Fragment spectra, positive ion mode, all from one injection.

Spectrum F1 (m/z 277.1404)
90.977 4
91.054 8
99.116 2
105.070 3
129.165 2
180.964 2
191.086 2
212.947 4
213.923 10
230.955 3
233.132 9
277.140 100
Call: Ion formula C14H22NaO4+; adduct and structure open. This ion alone may not settle the call. It comes off at 263 s.

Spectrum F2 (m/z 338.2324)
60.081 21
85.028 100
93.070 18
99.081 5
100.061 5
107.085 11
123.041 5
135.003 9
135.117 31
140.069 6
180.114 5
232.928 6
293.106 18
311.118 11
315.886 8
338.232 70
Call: Assigned ions: 135.117 C10H15+, 85.028 C4H5O2+. A weak lead: CAR 12:3, C19H31NO4, [M+H]+. It comes off at 264 s.

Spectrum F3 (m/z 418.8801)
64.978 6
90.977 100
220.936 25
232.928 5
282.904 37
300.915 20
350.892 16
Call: Likely inorganic or metal-containing ion. It comes off at 265 s.
